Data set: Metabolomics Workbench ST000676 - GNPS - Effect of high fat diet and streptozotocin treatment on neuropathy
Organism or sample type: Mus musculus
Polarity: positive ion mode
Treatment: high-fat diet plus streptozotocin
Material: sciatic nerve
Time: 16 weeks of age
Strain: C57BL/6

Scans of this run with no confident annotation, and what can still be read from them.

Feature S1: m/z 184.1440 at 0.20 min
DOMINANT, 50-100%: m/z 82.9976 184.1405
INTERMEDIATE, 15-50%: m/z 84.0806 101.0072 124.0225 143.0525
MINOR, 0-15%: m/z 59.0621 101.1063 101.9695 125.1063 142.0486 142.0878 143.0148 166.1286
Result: Fragments with one fitting formula: 101.1063 C5H13N2+, 84.0806 C5H10N+. Often a marker: 84.0806 (lysine or pipecolate immonium); isomers are possible.

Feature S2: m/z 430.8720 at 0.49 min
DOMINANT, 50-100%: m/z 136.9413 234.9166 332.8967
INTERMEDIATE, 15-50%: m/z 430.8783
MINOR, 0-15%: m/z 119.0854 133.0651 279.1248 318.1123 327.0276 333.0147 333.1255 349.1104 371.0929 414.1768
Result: Losses from the precursor: H3PO4 to 332.8967. Fragments with one fitting formula: 119.0854 C9H11+.

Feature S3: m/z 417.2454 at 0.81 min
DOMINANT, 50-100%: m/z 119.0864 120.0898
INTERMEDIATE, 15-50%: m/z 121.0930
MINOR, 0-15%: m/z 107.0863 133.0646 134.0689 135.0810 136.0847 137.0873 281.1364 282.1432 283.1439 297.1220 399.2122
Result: Fragments with one fitting formula: 135.0810 C9H11O+, 119.0864 C9H11+.

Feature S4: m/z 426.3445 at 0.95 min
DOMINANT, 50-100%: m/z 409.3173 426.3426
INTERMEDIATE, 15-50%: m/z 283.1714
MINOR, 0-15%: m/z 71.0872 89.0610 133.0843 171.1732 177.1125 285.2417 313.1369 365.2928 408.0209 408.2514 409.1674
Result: Tentatively CCCCCCCCCOCCOCCOCCOCCOCCOCCO (C21H44O7, [M+NH4]+). Class: Organooxygen compounds.
Peaks: 171.1732 C11H23O+; 177.1125 C8H17O4+; 409.3173 C21H45O7+ (NH3 lost); 426.3426 C21H48NO7+ (precursor)
Candidates for C21H44O7 [M+NH4]+, with the chance of each: CCCCCCCCCOCCOCCOCCOCCOCCOCCO (0.50); none of these (0.50)

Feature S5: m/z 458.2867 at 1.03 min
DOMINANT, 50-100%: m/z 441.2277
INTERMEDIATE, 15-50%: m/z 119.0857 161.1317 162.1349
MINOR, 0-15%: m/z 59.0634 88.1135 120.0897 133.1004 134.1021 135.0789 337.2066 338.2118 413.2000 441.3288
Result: Fragments with one fitting formula: 161.1317 C12H17+, 133.1004 C10H13+, 119.0857 C9H11+.

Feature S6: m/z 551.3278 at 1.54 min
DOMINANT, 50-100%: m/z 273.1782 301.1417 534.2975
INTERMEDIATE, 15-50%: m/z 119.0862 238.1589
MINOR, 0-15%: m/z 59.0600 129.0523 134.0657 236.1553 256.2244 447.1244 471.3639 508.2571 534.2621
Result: Losses from the precursor: HPO3 to 471.3639. Fragments with one fitting formula: 119.0862 C9H11+.

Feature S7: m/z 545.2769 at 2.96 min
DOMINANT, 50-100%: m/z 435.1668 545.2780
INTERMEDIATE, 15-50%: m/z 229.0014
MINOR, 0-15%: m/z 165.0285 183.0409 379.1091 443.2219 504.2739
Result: Ranked ion formulas (unconfirmed): C32H43NaO4P+, score 0.11.

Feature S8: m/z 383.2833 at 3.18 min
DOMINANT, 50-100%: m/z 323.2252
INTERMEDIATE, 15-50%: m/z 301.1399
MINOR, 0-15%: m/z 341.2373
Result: Ranked ion formulas (unconfirmed): C20H39N4OS+, score 0.11.

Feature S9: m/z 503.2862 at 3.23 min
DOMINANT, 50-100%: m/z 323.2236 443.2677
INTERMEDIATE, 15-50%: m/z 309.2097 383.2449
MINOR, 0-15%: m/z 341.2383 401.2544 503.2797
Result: Losses from the precursor: C2H4O2 to 443.2677, C6H12O6 to 323.2236.

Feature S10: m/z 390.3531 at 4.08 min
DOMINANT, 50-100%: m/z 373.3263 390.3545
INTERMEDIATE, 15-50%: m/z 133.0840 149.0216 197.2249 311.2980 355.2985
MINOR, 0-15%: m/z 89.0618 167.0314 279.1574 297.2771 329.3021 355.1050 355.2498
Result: Losses from the precursor: NH3 to 373.3263.

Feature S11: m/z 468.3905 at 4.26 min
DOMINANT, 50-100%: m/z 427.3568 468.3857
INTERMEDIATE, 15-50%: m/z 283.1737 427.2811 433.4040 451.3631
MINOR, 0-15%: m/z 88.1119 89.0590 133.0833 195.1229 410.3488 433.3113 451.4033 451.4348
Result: Fragments with one fitting formula: 89.0590 C4H9O2+, 88.1119 C5H14N+. Often a marker: 89.0590 (polyethylene glycol unit); isomers are possible.

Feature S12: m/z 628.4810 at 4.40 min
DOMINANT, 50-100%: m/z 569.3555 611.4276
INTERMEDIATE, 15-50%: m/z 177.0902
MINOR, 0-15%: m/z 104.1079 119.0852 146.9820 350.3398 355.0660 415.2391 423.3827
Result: Fragments with one fitting formula: 119.0852 C9H11+, 104.1079 C5H14NO+.

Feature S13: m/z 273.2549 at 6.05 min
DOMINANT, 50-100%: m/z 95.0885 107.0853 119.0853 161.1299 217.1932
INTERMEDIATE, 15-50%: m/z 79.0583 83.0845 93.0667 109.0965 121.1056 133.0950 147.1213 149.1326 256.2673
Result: Losses from the precursor: C4H8 to 217.1932. Fragments with one fitting formula: 83.0845 C6H11+.

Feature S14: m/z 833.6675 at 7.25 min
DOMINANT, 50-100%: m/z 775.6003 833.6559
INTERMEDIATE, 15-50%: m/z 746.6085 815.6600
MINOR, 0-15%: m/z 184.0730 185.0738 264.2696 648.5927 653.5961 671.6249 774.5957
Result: Tentatively the lipid HexCer 44:5;O2 (C50H89NO8, [M+H]+). What was isolated is the M+1 isotope of that ion.

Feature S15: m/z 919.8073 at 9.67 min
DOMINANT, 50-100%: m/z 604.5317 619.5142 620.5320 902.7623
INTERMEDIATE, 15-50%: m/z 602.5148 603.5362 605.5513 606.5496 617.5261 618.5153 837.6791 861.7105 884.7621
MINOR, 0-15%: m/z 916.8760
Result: Tentative composition C61H107O5+.
